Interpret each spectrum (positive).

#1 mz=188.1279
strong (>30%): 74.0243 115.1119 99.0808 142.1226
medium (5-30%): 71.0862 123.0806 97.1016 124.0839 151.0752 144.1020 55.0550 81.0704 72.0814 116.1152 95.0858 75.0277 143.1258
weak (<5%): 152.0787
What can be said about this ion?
Tentatively 2-amino-4-oxononanoic acid, CCCCCC(=O)CC(N)C(=O)O (C9H17NO3, [M+H]+). (p = 0.70). Observed at 1.8 min.
Possible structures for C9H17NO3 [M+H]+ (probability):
- 2-amino-4-oxononanoic acid, CCCCCC(=O)CC(N)C(=O)O 0.70
- none of these 0.30
Peak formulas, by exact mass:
- 144.1020: C7H14NO2+ (loss of C2H4O)
- 142.1226: C8H16NO+ (loss of CH2O2)
- 123.0806: C8H11O+ (loss of CH7NO2)
- 115.1119: C7H15O+ (loss of C2H3NO2)
- 99.0808: C6H11O+ (loss of C3H7NO2)
- 97.1016: C7H13+ (loss of C2H5NO3)
- 95.0858: C7H11+ (loss of C2H7NO3)
- 81.0704: C6H9+
- 74.0243: C2H4NO2+
- 72.0814: C4H10N+
- 71.0862: C5H11+
- 55.0550: C4H7+

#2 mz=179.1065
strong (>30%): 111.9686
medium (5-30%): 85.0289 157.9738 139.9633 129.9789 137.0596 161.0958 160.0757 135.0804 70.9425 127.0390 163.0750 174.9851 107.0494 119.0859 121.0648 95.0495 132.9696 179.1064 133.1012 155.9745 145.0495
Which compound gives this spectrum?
Tentative composition C11H15O2+. Much of the strong signal is not assigned to this ion. Observed at 1.9 min.

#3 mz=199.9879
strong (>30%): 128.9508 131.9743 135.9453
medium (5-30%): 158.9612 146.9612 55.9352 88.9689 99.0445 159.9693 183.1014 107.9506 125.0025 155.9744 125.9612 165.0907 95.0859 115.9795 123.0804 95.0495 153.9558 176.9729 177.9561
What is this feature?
Likely inorganic or metal-containing ion. (p = 0.80). Observed at 1.9 min.

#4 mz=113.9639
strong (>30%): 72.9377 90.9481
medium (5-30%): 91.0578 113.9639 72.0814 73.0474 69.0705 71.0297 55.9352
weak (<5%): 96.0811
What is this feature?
Probably not a sample metabolite as such: iron adduct ion, FeC2H4NO+. (p = 0.97). Observed at 1.9 min.

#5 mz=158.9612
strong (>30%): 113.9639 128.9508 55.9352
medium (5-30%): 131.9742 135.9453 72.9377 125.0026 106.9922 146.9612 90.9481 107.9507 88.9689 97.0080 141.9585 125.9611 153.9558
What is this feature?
Likely inorganic or metal-containing ion. (p = 0.80). Observed at 1.9 min.

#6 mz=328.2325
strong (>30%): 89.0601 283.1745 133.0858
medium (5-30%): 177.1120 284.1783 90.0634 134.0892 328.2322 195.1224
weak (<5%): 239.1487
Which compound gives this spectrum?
Tentatively CCOCCOCCOCCOCCOCCOCCO (C14H30O7, [M+NH4]+). Likely class: Organooxygen compounds. (p = 0.62). Observed at 1.9 min.
Possible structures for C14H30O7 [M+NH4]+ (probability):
- CCOCCOCCOCCOCCOCCOCCO 0.62
- none of these 0.38
Peak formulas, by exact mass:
- 328.2322: C14H34NO7+ (precursor)
- 283.1745: C12H27O7+ (loss of C2H7N)
- 239.1487: C10H23O6+ (loss of C4H11NO)
- 195.1224: C8H19O5+
- 177.1120: C8H17O4+
- 133.0858: C6H13O3+
- 89.0601: C4H9O2+

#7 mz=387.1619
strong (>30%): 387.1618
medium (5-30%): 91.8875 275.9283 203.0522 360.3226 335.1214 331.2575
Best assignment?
Tentative composition C16H28NaO9+. Another ion of the same compound would help confirm this. Observed at 2.0 min.

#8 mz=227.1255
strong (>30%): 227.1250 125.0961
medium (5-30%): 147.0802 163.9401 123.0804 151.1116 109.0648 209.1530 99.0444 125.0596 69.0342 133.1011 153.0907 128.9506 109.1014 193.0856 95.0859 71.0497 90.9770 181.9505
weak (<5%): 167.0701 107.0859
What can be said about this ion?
Tentative composition C10H20NaO4+. This spectrum alone may not be enough to confirm it. (p = 0.65). Observed at 2.0 min.
Peak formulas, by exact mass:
- 227.1250: C10H20NaO4+ (precursor)
- 153.0907: C9H13O2+ (loss of CH7NaO2)
- 151.1116: C10H15O+ (loss of H5NaO3)
- 133.1011: C10H13+ (loss of H7NaO4)
- 125.0961: C8H13O+
- 125.0596: C7H9O2+
- 123.0804: C8H11O+
- 109.1014: C8H13+
- 109.0648: C7H9O+
- 107.0859: C8H11+
- 99.0444: C5H7O2+
- 95.0859: C7H11+
- 71.0497: C4H7O+
- 69.0342: C4H5O+

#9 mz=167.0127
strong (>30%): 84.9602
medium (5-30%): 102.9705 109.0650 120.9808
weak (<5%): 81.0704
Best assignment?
Probably not a sample metabolite as such: calcium adduct ion, CaC5H7N2O2+. (p = 0.76). Observed at 2.0 min.

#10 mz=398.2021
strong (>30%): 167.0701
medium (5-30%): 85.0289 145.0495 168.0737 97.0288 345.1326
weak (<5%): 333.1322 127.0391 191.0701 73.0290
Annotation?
Small ions: 145.0495 C6H9O4+, 97.0288 C5H5O2+, 85.0289 C4H5O2+. Tentative formulas, best first: C16H32NO10+ 0.40. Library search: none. Observed at 2.0 min.

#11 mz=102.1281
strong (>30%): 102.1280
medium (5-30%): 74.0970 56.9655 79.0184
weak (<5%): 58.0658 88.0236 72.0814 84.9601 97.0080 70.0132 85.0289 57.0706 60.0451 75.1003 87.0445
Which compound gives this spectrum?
Tentatively Triethylamine, CCN(CC)CC (C6H15N, [M+H]+). Observed at 2.0 min.

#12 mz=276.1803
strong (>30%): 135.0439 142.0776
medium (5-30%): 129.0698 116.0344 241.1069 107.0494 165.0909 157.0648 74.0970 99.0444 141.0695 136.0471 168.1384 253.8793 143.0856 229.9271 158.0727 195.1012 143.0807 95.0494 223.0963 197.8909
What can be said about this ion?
Tentative composition C13H26NO5+. This spectrum alone may not be enough to confirm it. (p = 0.68). Observed at 2.0 min.
Peak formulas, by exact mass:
- 195.1012: C11H15O3+ (loss of C2H11NO2)
- 168.1384: C10H18NO+
- 165.0909: C10H13O2+
- 143.0856: C11H11+
- 142.0776: C11H10+•
- 141.0695: C11H9+
- 135.0439: C8H7O2+
- 129.0698: C10H9+
- 116.0344: C4H6NO3+
- 107.0494: C7H7O+
- 99.0444: C5H7O2+
- 95.0494: C6H7O+
- 74.0970: C4H12N+

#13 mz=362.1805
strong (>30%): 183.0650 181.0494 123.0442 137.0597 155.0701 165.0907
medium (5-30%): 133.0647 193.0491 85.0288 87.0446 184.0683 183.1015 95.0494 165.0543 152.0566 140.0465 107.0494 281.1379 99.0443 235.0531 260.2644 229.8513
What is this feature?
C16H28NO8+; most likely C16H24O8 as [M+NH4]+. No structure assigned. (p = 0.88). Observed at 2.0 min.
Peak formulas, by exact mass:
- 281.1379: C15H21O5+ (loss of CH7NO3)
- 193.0491: C10H9O4+
- 183.1015: C10H15O3+
- 183.0650: C9H11O4+
- 181.0494: C9H9O4+
- 165.0907: C10H13O2+
- 165.0543: C9H9O3+
- 155.0701: C8H11O3+
- 137.0597: C8H9O2+
- 133.0647: C9H9O+
- 123.0442: C7H7O2+
- 107.0494: C7H7O+
- 99.0443: C5H7O2+
- 95.0494: C6H7O+
- 87.0446: C4H7O2+
- 85.0288: C4H5O2+

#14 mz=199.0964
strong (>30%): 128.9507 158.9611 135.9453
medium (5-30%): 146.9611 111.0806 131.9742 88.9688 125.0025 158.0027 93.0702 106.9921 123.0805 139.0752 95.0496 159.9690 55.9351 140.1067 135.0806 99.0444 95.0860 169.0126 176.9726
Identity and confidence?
Tentative composition C10H15O4+. This scan alone may not settle the call. Much of the strong signal is not assigned to this ion. Observed at 2.1 min.

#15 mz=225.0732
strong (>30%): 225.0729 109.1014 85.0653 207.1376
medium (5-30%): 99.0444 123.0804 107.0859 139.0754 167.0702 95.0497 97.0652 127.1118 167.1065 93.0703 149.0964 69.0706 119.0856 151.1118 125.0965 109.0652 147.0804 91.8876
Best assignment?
C9H14NaO5+; most likely C9H14O5 as [M+Na]+. No structure assigned. (p = 0.75). Observed at 2.1 min.
Peak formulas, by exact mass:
- 225.0729: C9H14NaO5+ (precursor)
- 167.0702: C9H11O3+ (loss of H3NaO2)
- 139.0754: C8H11O2+ (loss of CH3NaO3)
- 123.0804: C8H11O+
- 109.0652: C7H9O+
- 107.0859: C8H11+
- 99.0444: C5H7O2+
- 97.0652: C6H9O+
- 95.0497: C6H7O+
- 93.0703: C7H9+
- 85.0653: C5H9O+
- 69.0706: C5H9+

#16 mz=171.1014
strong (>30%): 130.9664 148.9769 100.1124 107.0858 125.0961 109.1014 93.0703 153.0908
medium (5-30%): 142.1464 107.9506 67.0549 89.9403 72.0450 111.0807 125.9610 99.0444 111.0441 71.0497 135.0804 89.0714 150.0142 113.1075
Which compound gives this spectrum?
C9H15O3+; most likely C9H14O3 as [M+H]+. No structure assigned. Much of the strong signal is not assigned to this ion. Observed at 2.1 min.

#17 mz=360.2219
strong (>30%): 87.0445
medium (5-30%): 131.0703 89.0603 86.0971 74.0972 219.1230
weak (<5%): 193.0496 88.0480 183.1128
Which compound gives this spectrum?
Tentative composition C14H34NO9+. Another ion of the same compound would help confirm this. (p = 0.67). Observed at 2.1 min.
Peak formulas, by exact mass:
- 131.0703: C6H11O3+
- 89.0603: C4H9O2+
- 87.0445: C4H7O2+
- 86.0971: C5H12N+
- 74.0972: C4H12N+

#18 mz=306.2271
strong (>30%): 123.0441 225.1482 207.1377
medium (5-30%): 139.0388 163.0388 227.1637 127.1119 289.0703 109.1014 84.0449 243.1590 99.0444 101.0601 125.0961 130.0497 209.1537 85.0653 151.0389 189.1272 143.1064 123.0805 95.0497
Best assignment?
C15H32NO5+; most likely C15H28O5 as [M+NH4]+. No structure assigned. (p = 0.88). Observed at 2.1 min.
Peak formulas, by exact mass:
- 243.1590: C13H23O4+ (loss of C2H9NO)
- 227.1637: C13H23O3+ (loss of C2H9NO2)
- 225.1482: C13H21O3+ (loss of C2H11NO2)
- 209.1537: C13H21O2+ (loss of C2H11NO3)
- 207.1377: C13H19O2+ (loss of C2H13NO3)
- 189.1272: C13H17O+
- 143.1064: C8H15O2+
- 139.0388: C7H7O3+
- 127.1119: C8H15O+
- 125.0961: C8H13O+
- 123.0805: C8H11O+
- 123.0441: C7H7O2+
- 109.1014: C8H13+
- 101.0601: C5H9O2+
- 99.0444: C5H7O2+
- 95.0497: C6H7O+
- 85.0653: C5H9O+

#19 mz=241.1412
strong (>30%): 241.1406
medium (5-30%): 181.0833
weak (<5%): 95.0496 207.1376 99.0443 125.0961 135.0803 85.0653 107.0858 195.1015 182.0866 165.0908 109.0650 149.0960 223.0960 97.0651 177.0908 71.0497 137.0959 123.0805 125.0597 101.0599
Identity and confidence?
Tentative composition C11H22NaO4+. (p = 0.59). Observed at 2.1 min.
Peak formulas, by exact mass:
- 241.1406: C11H22NaO4+ (precursor)
- 181.0833: C8H14NaO3+ (loss of C3H8O)
- 149.0960: C10H13O+ (loss of CH9NaO3)
- 137.0959: C9H13O+
- 135.0803: C9H11O+
- 125.0961: C8H13O+
- 125.0597: C7H9O2+
- 123.0805: C8H11O+
- 109.0650: C7H9O+
- 107.0858: C8H11+
- 101.0599: C5H9O2+
- 99.0443: C5H7O2+
- 97.0651: C6H9O+
- 95.0496: C6H7O+
- 85.0653: C5H9O+
- 71.0497: C4H7O+

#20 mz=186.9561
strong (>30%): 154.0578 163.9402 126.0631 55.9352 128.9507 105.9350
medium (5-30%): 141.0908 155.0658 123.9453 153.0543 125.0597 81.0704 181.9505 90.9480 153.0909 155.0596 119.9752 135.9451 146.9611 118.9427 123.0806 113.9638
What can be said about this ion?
Probably not a sample metabolite as such: iron adduct ion, FeC4H5NO4+. This scan alone may not settle the call. (p = 0.86). Observed at 2.1 min.

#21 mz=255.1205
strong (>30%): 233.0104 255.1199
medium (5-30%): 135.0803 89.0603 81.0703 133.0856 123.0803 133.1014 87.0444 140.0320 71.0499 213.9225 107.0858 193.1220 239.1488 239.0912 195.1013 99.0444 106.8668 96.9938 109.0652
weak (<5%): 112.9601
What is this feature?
Small ions: 133.0856 C6H13O3+, 99.0444 C5H7O2+, 87.0444 C4H7O2+, 81.0703 C6H9+. No confident formula. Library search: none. Observed at 2.1 min.

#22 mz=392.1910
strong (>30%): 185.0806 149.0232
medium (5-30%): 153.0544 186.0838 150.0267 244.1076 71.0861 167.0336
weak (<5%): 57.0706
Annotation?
Tentative composition C17H30NO9+. (p = 0.60). Observed at 2.1 min.
Peak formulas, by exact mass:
- 185.0806: C9H13O4+
- 167.0336: C8H7O4+
- 153.0544: C8H9O3+
- 149.0232: C8H5O3+
- 71.0861: C5H11+
- 57.0706: C4H9+

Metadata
Organism or sample type: Homo sapiens
Mass spectrometer: Q Exactive
Study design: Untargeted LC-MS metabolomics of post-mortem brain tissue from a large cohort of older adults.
Material: brain tissue
Title: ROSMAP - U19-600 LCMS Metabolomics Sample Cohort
Tags: brain
Accession: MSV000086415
